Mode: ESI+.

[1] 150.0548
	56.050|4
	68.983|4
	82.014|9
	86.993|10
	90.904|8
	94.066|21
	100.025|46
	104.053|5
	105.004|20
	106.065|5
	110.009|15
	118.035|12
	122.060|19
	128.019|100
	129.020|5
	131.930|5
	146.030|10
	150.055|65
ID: Tentative composition C8H8NO2+. Possibly formed in the source. Much of the strong signal is not assigned to this ion. RT 0.4 min.

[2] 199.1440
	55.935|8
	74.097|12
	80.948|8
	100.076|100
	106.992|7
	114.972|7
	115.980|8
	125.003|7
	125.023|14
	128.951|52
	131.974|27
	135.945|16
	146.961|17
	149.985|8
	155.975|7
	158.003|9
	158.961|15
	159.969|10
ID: The ion is C10H19N2O2+. Much of the strong signal is not assigned to this ion. RT 0.5 min.

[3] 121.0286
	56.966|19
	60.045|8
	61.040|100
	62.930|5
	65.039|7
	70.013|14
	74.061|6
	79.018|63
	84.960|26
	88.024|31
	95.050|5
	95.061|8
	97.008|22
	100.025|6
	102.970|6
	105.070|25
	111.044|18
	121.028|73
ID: Tentative composition C7H5O2+. Possibly formed in the source. Much of the strong signal is not assigned to this ion. RT 0.7 min.

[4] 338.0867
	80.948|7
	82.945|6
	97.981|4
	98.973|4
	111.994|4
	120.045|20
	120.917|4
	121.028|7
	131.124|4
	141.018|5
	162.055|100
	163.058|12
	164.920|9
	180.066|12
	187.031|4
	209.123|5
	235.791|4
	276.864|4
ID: Tentative composition C15H16NO8+. This ion alone may not settle the call. RT 0.8 min.
Peak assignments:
180.066 = C9H10NO3+
162.055 = C9H8NO2+
141.018 = C6H5O4+
121.028 = C7H5O2+
120.045 = C7H6NO+

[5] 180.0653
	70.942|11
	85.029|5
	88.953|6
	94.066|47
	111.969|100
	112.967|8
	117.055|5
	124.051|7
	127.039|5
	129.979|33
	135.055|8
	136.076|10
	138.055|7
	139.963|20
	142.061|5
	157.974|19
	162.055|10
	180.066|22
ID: The ion is C9H10NO3+. Much of the strong signal is not assigned to this ion. RT 1.2 min.

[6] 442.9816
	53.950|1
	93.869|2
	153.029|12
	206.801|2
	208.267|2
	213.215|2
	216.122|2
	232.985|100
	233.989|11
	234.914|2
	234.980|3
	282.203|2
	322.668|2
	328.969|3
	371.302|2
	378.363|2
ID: Reads as inorganic or metal-containing ion. RT 2.3 min.

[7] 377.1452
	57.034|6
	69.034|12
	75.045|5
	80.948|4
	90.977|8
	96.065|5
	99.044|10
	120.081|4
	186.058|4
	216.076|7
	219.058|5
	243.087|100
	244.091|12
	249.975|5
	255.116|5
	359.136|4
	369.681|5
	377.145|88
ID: [M+H]+ of C17H20N4O6, probably Riboflavin, Cc1cc2nc3c(=O)[nH]c(=O)nc-3n(CC(O)C(O)C(O)CO)c2cc1C. Class: Pteridines and derivatives. RT 2.4 min.
Peak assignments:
377.145 = precursor
359.136 = C17H19N4O5+ (loss of H2O)
216.076 = C11H10N3O2+
120.081 = C8H10N+
99.044 = C5H7O2+
75.045 = C3H7O2+
69.034 = C4H5O+
57.034 = C3H5O+
Ranked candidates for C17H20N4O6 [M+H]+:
Riboflavin, Cc1cc2nc3c(=O)[nH]c(=O)nc-3n(CC(O)C(O)C(O)CO)c2cc1C 89%
none of these 11%

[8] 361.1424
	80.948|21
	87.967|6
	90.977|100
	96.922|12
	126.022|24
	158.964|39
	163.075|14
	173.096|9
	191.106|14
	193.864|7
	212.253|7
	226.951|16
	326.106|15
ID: The ion is C15H25N2O6S+. A better scan would help confirm this. Much of the strong signal is not assigned to this ion. RT 2.8 min.

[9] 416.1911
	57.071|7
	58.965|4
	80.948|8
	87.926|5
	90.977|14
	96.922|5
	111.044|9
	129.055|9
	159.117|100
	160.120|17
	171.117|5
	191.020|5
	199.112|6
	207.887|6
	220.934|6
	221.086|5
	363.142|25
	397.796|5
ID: Likely formula C19H26O9 ([M+NH4]+, ion C19H30NO9+). A better scan would help confirm this. RT 3.2 min.
Peak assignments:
199.112 = C14H15O+
171.117 = C13H15+
159.117 = C12H15+
129.055 = C6H9O3+
111.044 = C6H7O2+
57.071 = C4H9+

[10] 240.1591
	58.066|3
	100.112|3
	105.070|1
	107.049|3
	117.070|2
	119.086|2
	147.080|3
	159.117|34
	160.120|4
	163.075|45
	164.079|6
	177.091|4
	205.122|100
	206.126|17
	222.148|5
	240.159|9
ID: [M+NH4]+ of C13H18O3, probably 2-Hydroxyibuprofen, CC(C(=O)O)c1ccc(CC(C)(C)O)cc1. Class: Phenylpropanoic acids. RT 3.4 min.
Peak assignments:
240.159 = precursor
222.148 = C13H20NO2+ (loss of H2O)
205.122 = C13H17O2+ (loss of H2O + NH3)
177.091 = C11H13O2+ (loss of C2H9NO)
163.075 = C10H11O2+ (piece *Cc1ccc(C(C)C(=O)O)cc1)
159.117 = C12H15+ (loss of CH7NO3)
Ranked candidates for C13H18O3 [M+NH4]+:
2-Hydroxyibuprofen, CC(C(=O)O)c1ccc(CC(C)(C)O)cc1 82%
none of these 18%

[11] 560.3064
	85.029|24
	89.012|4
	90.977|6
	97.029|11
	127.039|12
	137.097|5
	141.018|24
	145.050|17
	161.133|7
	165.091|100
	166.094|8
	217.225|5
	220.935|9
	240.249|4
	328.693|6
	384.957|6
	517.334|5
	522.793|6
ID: Tentative composition C27H46NO11+. RT 3.6 min.
Peak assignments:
165.091 = C10H13O2+
161.133 = C12H17+
145.050 = C6H9O4+
141.018 = C6H5O4+
137.097 = C9H13O+
127.039 = C6H7O3+
97.029 = C5H5O2+
85.029 = C4H5O2+

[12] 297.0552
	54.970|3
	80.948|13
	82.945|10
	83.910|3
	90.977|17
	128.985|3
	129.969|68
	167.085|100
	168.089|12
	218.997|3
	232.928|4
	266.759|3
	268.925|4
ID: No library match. Tentative formulas, best first: C14H15Cl2N2O+ 0.96. The first would be C14H14Cl2N2O as [M+H]+. Under C14H15Cl2N2O+: fragment formulas: 167.085 C13H11+, 82.945 CHCl2+. RT 3.6 min.

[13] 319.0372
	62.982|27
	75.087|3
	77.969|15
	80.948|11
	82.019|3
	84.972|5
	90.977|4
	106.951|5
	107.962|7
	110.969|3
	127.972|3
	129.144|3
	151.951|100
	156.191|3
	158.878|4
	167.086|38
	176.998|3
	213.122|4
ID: Reads as inorganic or metal-containing ion. RT 3.6 min.

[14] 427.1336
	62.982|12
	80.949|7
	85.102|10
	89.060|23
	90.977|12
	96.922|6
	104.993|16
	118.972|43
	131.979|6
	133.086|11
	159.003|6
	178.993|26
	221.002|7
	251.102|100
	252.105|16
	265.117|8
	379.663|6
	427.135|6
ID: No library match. Formula: undetermined. Losses from the precursor: C6H8O6 to 251.102. By mass alone: 133.086 C6H13O3+, 89.060 C4H9O2+. Often a marker: 89.060 (polyethylene glycol unit); isomers are possible. RT 4.0 min.

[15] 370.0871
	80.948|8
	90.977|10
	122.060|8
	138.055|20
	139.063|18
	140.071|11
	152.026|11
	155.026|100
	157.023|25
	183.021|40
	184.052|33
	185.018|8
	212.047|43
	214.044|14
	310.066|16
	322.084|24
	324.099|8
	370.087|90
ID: Likely formula C17H20ClNO4S ([M+H]+, ion C17H21ClNO4S+). Class: Carboxylic acids and derivatives. RT 4.1 min.
Peak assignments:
370.087 = precursor
322.084 = C16H17ClNO4+ (loss of CH4S)
310.066 = C15H17ClNO2S+ (loss of C2H4O2)
214.044 = C13H10OS+•
212.047 = C10H11ClNO2+
184.052 = C9H11ClNO+
183.021 = C9H8ClO2+
155.026 = C8H8ClO+
152.026 = C8H7ClN+
140.071 = C7H10NO2+
139.063 = C7H9NO2+•
138.055 = C7H8NO2+
122.060 = C7H8NO+
Ranked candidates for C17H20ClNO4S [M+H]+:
COC(=O)C(c1ccccc1Cl)N1CCC(SC)C(=CC(=O)O)C1 (in silico) 17%
none of these 83%

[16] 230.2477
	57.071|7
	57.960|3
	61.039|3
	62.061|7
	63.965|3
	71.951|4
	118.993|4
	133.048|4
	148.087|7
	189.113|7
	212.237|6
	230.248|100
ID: Tentative composition C14H32NO+. RT 4.5 min.

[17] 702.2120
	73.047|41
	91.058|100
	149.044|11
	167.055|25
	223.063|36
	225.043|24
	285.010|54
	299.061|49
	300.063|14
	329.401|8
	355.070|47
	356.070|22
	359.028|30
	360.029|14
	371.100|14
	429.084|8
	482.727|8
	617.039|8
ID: Reads as siloxane background ion. RT 7.6 min.

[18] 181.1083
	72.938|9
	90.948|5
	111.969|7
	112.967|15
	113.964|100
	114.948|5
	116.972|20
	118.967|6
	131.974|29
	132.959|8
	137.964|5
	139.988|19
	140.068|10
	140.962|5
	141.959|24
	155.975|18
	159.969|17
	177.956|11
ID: Tentative composition C8H13N4O+. This ion alone may not settle the call. Much of the strong signal is not assigned to this ion. RT 8.3 min.

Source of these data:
Organism or sample type: Homo sapiens
Instrument: Q Exactive
Material: blood plasma
Study: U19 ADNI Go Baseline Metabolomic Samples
